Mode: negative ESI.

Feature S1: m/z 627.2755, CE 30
74.025 4 C2H4NO2-
111.009 4
167.047 5 C7H7N2O3-
184.073 4 C7H10N3O3-
226.157 2
270.146 9 C12H20N3O4-
282.110 2
327.168 8 C14H23N4O5-
363.166 3
380.194 6
416.194 9 C20H26N5O5-
438.200 23
455.226 8 C19H31N6O7- (C6H8N2O4 lost)
491.225 3
517.208 3
518.190 3
535.216 100 C23H31N6O9- (C2H8N2O2 lost)
536.220 4
553.227 3
583.282 2
609.264 27 C25H37N8O10- (H2O lost)
627.273 12 precursor
Annotation?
C25H39N8O11-; most likely C25H40N8O11 as [M-H]-. No structure assigned. Elutes at 2.9 min.
Ranked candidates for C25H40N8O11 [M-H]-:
CC(C)C(NC(=O)C1CCCN1C(=O)CNC(=O)C(CCC(N)=O)NC(=O)C(CC(=O)O)NC(=O)CN)C(=O)NCC(=O)O (in silico): 0.12
none of these: 0.88

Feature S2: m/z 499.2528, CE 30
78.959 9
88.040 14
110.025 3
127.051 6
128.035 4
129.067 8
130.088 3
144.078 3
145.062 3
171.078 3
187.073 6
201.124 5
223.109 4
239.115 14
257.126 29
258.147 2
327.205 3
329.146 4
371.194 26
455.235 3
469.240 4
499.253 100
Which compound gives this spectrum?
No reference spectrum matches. Formula candidates: C21H35N6O8- (score 0.36, explains 86%). Fragments with one fitting formula: 171.078 C7H11N2O3-, 145.062 C5H9N2O3-, 144.078 C5H10N3O2-, 130.088 C6H12NO2-, 129.067 C5H9N2O2-, 128.035 C5H6NO3-, 127.051 C5H7N2O2-, 110.025 C5H4NO2-, 88.040 C3H6NO2-. Elutes at 3.1 min.

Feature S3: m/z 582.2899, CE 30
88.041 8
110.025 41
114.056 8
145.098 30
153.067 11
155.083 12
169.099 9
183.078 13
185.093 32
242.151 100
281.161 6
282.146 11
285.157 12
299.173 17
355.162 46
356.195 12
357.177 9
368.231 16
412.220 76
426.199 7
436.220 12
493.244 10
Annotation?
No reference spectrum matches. Formula candidates: C25H40N7O9- (score 0.37, explains 100%). Fragments with one fitting formula: 169.099 C8H13N2O2-, 155.083 C7H11N2O2-, 153.067 C7H9N2O2-, 145.098 C6H13N2O2-, 114.056 C5H8NO2-, 110.025 C5H4NO2-, 88.041 C3H6NO2-. The spectrum may be mixed. Elutes at 2.9 min.

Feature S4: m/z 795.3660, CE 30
110.025 10 C5H4NO2-
114.020 15 C4H4NO3-
131.046 9 C4H7N2O3-
186.089 18 C7H12N3O3-
227.115 7 C9H15N4O3-
252.136 7 C12H18N3O3-
257.126 5
349.188 5 C17H25N4O4-
397.184 9
463.232 12
493.242 34
496.255 7
536.285 11
552.281 5
650.328 39
651.319 7 C24H45N9O12-•
662.321 5
680.338 15 C29H46N9O10- (C4H5NO3 lost)
751.338 8 C31H47N10O12- (C2H4O lost)
765.353 25 C32H49N10O12- (CH2O lost)
777.354 10 C33H49N10O12- (H2O lost)
795.365 100 precursor
What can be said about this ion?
C33H51N10O13-; most likely C33H52N10O13 as [M-H]-. No structure assigned. Elutes at 3.0 min.

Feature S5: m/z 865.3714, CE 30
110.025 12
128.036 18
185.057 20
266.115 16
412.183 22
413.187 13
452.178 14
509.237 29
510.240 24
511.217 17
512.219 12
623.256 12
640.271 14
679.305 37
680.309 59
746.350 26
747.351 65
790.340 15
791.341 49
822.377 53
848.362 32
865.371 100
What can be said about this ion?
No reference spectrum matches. No confident formula. Mass differences fit C2H5NO2 to 790.340. Fragments with one fitting formula: 128.036 C5H6NO3-, 110.025 C5H4NO2-. Elutes at 2.9 min.

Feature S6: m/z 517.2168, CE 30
127.052 4
128.035 100 C5H6NO3-
129.039 20
146.046 23 C5H8NO4-
147.049 5
213.088 5 C9H13N2O4-
225.052 40 C9H9N2O5-
226.055 21
239.067 7 C10H11N2O5-
240.071 3
241.120 8 C11H17N2O4-
242.123 5
243.147 9 C10H19N4O3-
244.151 5
257.078 9 C10H13N2O6-
258.081 6
259.130 4 C11H19N2O5-
260.133 4
388.174 5 C16H26N3O8- (C5H7NO3 lost)
389.175 11
499.213 4
500.216 18
Which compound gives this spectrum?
Tentative composition C21H33N4O11-. Elutes at 3.0 min.

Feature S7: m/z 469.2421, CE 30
74.025 4 C2H4NO2-
78.959 6
88.040 11 C3H6NO2-
125.036 4 C5H5N2O2-
127.051 5 C5H7N2O2-
128.035 6 C5H6NO3-
145.062 10 C5H9N2O3-
155.083 4 C7H11N2O2-
172.109 4 C7H14N3O2-
173.093 5 C7H13N2O3-
185.093 4 C8H13N2O3-
226.120 2 C10H16N3O3-
227.140 6 C11H19N2O3-
241.131 5 C10H17N4O3-
242.114 4 C10H16N3O4-
243.147 6 C10H19N4O3-
251.152 6 C12H19N4O2-
269.162 44 C12H21N4O3-
301.153 3
313.152 36 C13H21N4O5- (C7H12N2O2 lost)
324.121 3 C14H18N3O6- (C6H15N3O lost)
469.242 100 precursor
Which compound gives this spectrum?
C20H33N6O7-; most likely C20H34N6O7 as [M-H]-. No structure assigned. A better scan would help confirm this. Elutes at 3.0 min.

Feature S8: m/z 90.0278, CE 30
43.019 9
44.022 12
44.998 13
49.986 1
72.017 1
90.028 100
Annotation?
Ion formula C3H5O3-; adduct and structure open. The selected precursor is its M+1 isotope peak. Elutes at 2.8 min.

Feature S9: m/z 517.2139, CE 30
127.051 4 C5H7N2O2-
128.035 100 C5H6NO3-
146.046 23 C5H8NO4-
180.103 3
213.088 6 C9H13N2O4-
225.052 69 C9H9N2O5-
225.135 5
239.068 8 C10H11N2O5-
241.120 11 C11H17N2O4-
243.147 16 C10H19N4O3-
255.147 3
257.078 13 C10H13N2O6-
259.130 7 C11H19N2O5-
273.157 7 C11H21N4O4-
370.163 4
388.173 15 C16H26N3O8- (C5H7NO3 lost)
499.214 25
517.216 17 precursor
What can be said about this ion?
Tentative composition C21H33N4O11-. Elutes at 3.0 min.

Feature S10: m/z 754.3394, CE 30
128.035 4
167.046 3
184.072 4
185.094 3
242.114 2
299.099 3
395.171 2
410.205 30
467.231 20
524.250 16
542.223 3
550.262 3
568.273 5
578.259 4
635.282 3
648.310 3
692.301 60 C29H42N9O11- (C2H6O2 lost)
693.300 2
710.312 100 C29H44N9O12- (C2H4O lost)
711.318 6
736.327 12 C31H46N9O12- (H2O lost)
754.338 61 precursor
Annotation?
Tentative composition C31H48N9O13-. Elutes at 3.0 min.

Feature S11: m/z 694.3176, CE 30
110.025 23 C5H4NO2-
128.035 76 C5H6NO3-
145.062 21 C5H9N2O3-
146.046 10 C5H8NO4-
153.067 21 C7H9N2O2-
167.046 20 C7H7N2O3-
185.057 17 C7H9N2O4-
199.072 12 C8H11N2O4-
256.094 80 C10H14N3O5-
283.141 33 C12H19N4O4-
370.173 51 C15H24N5O6-
371.174 26
420.190 11
437.216 48 C19H29N6O6-
438.215 27 C23H28N5O4-
495.222 17 C21H31N6O8- (C8H13N3O3 lost)
509.236 11 C22H33N6O8- (C7H11N3O3 lost)
566.258 83 C24H36N7O9- (C5H8N2O2 lost)
633.301 10 C28H41N8O9- (CH3NO2 lost)
651.314 10
677.293 44 C29H41N8O11- (NH3 lost)
694.317 100 precursor
Which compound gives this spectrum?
Tentative composition C29H44N9O11-. Elutes at 2.8 min.

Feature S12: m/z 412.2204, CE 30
74.025 35 C2H4NO2-
127.051 8 C5H7N2O2-
129.104 5 C6H13N2O-
145.062 5 C5H9N2O3-
150.057 2 C8H8NO2-
167.046 4 C7H7N2O3-
167.083 4 C8H11N2O2-
169.098 13 C8H13N2O2-
184.074 3 C7H10N3O3-
184.109 4 C8H14N3O2-
185.093 6 C8H13N2O3-
186.125 14 C8H16N3O2-
187.109 6 C8H15N2O3-
198.125 35 C9H16N3O2-
200.141 6 C9H18N3O2-
213.124 3 C10H17N2O3- (C8H13N3O3 lost)
242.115 25 C10H16N3O4- (C8H14N2O2 lost)
266.151 4 C13H20N3O3- (C5H10N2O3 lost)
267.098 4 C12H15N2O5- (C6H15N3O lost)
337.189 10 C16H25N4O4- (C2H5NO2 lost)
368.233 5
412.222 100 precursor
What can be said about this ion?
Tentatively CCC(C)C(N)C(=O)N1CCCC1C(=O)NC(C)C(=O)NCC(=O)NCC(=O)O or a related isomer (C18H31N5O6, [M-H]-). Elutes at 3.1 min.

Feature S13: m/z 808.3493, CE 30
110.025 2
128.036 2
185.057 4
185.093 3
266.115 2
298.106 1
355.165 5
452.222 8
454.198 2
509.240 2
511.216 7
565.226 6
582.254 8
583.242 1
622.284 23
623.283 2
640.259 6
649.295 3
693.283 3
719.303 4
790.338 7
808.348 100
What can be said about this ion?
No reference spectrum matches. No confident formula. Mass differences fit H2O to 790.338. Fragments with one fitting formula: 128.036 C5H6NO3-, 110.025 C5H4NO2-. Elutes at 2.9 min.

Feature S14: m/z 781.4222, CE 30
86.938 42
110.025 17 C5H4NO2-
144.078 38 C5H10N3O2-
145.099 8 C6H13N2O2-
197.105 7 C8H13N4O2-
215.115 20 C8H15N4O3-
216.118 7
242.152 34 C11H20N3O3-
243.154 11
412.220 66
413.223 52
427.231 30
428.235 29 C27H30N3O2-
525.305 8
526.311 11
582.328 19
583.328 31
636.324 12
653.362 6 C29H49N8O9- (C5H8N2O2 lost)
654.367 17 C24H50N10O11-•
747.387 8
781.422 100 precursor
Which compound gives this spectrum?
Tentative composition C34H57N10O11-. A better scan would help confirm this. Elutes at 3.0 min.

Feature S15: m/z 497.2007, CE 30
128.035 3
145.062 5 C5H9N2O3-
167.047 8 C7H7N2O3-
171.078 4
184.073 4 C7H10N3O3-
185.057 7
241.070 3
242.077 8
243.082 3
264.098 5
265.102 6
278.133 3
281.126 17 C12H17N4O4-
282.129 15
299.136 24 C12H19N4O5- (C8H10N2O4 lost)
300.139 24 C19H16N4-•
329.149 4
330.151 5 C10H24N3O9- (C10H5N3 lost)
467.189 19 C19H27N6O8- (CH2O lost)
468.193 100
480.194 6
497.200 4 precursor
Best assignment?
C20H29N6O9-; most likely C20H30N6O9 as [M-H]-. No structure assigned. A better scan would help confirm this. Elutes at 2.9 min.

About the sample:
Organism: Lacticaseibacillus casei
MS platform: Thermo Orbitrap Exploris 120
This injection: material: bacterial cells; medium: MRS; time: 2 hours; dose: 1.5 mM; method: negative ion mode, reversed phase; genotype: evolved strain; treatment: hydrogen peroxide oxidative stress
Project: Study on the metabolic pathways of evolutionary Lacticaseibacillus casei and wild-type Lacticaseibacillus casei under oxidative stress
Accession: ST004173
